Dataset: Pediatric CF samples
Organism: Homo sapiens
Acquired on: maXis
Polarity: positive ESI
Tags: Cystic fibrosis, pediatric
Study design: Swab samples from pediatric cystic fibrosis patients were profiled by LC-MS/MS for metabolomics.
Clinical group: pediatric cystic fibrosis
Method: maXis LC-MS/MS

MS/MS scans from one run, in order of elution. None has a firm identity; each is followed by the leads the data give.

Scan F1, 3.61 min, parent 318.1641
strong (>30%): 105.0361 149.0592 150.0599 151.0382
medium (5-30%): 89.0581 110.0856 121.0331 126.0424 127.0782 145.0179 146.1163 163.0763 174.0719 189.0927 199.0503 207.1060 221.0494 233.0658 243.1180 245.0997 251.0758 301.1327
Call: Tentative composition C13H24N3O6+. This spectrum alone may not be enough to confirm it.

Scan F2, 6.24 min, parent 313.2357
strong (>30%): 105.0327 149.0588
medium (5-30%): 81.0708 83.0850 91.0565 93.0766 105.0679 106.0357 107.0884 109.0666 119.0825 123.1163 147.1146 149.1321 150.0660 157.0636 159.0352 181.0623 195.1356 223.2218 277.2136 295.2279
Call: Tentative composition C18H33O4+.
Peak assignments: 83.0850 = C6H11+; 105.0327 = C7H5O+; 123.1163 = C9H15+; 149.0588 = C9H9O2+; 149.1321 = C11H17+

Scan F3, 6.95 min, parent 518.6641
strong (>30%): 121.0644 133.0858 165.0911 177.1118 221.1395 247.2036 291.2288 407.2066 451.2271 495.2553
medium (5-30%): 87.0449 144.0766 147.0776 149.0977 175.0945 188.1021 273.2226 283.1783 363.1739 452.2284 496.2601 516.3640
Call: Fragments with one fitting formula: 165.0911 C10H13O2+, 133.0858 C6H13O3+, 121.0644 C8H9O+. Often a marker: 133.0858 (polyethylene glycol unit); isomers are possible.

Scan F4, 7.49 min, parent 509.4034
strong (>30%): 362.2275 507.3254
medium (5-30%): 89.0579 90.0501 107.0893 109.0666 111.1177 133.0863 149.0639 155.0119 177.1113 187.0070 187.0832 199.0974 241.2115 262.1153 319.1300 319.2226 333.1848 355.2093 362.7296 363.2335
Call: Tentative composition C27H57O8+. Another ion of the same compound would help confirm this. Some main peaks are unassigned, so the spectrum may be mixed.

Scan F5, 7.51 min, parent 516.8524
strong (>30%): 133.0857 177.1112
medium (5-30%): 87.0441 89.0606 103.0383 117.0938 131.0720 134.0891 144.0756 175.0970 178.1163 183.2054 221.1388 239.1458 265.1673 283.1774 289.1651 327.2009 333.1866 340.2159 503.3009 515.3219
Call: Fragments with one fitting formula: 144.0756 C5H10N3O2+, 133.0857 C6H13O3+, 103.0383 C4H7O3+, 87.0441 C4H7O2+. Often a marker: 133.0857 (polyethylene glycol unit); isomers are possible.

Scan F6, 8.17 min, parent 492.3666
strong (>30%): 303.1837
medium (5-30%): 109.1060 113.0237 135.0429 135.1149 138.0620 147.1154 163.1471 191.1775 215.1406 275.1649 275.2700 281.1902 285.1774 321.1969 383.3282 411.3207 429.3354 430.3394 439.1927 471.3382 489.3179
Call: Tentative composition C29H50NO5+.

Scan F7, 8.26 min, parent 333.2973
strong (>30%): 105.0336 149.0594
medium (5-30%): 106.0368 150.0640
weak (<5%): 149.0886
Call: Formula candidates: C19H41O4+ (score 0.21, explains 39%).

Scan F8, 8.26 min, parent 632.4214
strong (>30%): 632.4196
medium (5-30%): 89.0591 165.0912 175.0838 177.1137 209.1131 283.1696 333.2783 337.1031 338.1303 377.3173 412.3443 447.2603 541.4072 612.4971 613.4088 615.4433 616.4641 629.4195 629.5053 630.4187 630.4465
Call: Fragments with one fitting formula: 165.0912 C10H13O2+, 89.0591 C4H9O2+. Often a marker: 89.0591 (polyethylene glycol unit); isomers are possible.

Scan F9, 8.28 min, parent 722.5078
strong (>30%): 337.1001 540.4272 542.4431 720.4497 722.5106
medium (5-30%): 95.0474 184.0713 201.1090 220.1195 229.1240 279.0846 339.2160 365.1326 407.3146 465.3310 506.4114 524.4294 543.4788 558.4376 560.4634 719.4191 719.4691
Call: Mass differences fit C6H12O6 to 542.4431.

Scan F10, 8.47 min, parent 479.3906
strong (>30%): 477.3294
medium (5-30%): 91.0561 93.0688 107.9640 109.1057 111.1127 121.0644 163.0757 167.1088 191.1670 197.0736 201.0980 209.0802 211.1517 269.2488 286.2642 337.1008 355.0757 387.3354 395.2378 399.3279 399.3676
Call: Fragments with one fitting formula: 121.0644 C8H9O+, 93.0688 C7H9+.

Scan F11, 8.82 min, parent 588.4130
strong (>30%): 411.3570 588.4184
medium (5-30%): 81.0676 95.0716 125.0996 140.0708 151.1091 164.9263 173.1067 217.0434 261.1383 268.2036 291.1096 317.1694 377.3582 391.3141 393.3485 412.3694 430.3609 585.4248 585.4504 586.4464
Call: Fragments with one fitting formula: 173.1067 C11H13N2+, 140.0708 C7H10NO2+.

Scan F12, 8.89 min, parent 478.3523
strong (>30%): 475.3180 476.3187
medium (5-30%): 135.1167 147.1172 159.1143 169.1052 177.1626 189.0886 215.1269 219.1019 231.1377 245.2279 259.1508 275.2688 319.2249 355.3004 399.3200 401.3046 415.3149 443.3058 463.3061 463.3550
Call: Tentative composition C28H48NO5+. This scan alone may not settle the call.

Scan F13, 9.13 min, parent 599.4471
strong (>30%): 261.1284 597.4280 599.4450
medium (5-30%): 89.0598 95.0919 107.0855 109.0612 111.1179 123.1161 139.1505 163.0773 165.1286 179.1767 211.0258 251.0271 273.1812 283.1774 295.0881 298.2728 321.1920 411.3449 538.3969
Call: Fragments with one fitting formula: 123.1161 C9H15+, 107.0855 C8H11+, 89.0598 C4H9O2+.

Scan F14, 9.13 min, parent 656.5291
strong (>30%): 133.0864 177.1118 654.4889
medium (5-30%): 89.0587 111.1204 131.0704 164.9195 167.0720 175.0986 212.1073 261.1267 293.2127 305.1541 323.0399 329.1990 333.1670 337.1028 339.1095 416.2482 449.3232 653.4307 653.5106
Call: Tentative composition C34H74NO10+.
Peak assignments: 131.0704 = C6H11O3+; 167.0720 = C12H9N+•; 175.0986 = C11H13NO+•; 212.1073 = C14H14NO+; 293.2127 = C21H27N+•; 416.2482 = C17H38NO10+
Chance of each structure for C34H70O10 [M+NH4]+: CCCCCCCCCCCCCCCCOCCOCCOCCOCCOCCOCCOCCOCCOCCO 0.13; none of these 0.87

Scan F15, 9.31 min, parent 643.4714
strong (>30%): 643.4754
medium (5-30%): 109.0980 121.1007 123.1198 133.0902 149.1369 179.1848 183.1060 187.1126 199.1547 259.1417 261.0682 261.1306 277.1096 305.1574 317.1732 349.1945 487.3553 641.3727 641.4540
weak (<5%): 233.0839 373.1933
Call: Fragments with one fitting formula: 121.1007 C9H13+.

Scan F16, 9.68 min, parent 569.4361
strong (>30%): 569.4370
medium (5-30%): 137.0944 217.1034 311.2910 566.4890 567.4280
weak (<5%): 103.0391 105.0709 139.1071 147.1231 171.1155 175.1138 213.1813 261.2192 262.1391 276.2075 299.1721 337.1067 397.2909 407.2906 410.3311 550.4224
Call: Fragments with one fitting formula: 171.1155 C13H15+, 147.1231 C5H15N4O+, 103.0391 C4H7O3+.

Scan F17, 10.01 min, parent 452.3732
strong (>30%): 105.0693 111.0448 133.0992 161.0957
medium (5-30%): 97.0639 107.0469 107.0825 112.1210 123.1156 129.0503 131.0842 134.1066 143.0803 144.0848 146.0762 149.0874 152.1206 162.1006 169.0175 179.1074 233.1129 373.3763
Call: Fragments with one fitting formula: 143.0803 C6H11N2O2+, 105.0693 C8H9+.

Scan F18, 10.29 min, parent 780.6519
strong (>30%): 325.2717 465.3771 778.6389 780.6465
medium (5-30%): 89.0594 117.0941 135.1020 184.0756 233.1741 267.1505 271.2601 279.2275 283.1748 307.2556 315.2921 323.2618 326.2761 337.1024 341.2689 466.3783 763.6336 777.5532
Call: Fragments with one fitting formula: 89.0594 C4H9O2+.

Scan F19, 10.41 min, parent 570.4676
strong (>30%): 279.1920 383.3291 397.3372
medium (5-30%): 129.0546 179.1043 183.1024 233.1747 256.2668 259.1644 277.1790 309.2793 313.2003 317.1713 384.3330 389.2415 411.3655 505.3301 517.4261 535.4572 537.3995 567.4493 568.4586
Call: Fragments with one fitting formula: 129.0546 C6H9O3+.

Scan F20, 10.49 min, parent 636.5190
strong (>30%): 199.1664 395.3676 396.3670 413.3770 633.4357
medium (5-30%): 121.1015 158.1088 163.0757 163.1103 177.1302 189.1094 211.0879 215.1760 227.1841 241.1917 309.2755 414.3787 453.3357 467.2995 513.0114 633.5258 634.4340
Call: Fragments with one fitting formula: 121.1015 C9H13+.

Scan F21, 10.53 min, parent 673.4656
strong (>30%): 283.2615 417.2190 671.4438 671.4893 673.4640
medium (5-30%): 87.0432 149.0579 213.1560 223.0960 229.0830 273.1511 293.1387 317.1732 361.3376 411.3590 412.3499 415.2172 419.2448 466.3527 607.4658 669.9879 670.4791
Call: Fragments with one fitting formula: 87.0432 C4H7O2+.

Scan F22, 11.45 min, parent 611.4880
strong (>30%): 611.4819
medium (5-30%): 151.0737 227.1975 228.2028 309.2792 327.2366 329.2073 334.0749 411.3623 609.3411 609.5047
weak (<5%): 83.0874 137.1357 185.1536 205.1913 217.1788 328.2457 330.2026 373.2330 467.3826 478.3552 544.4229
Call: Not annotated.
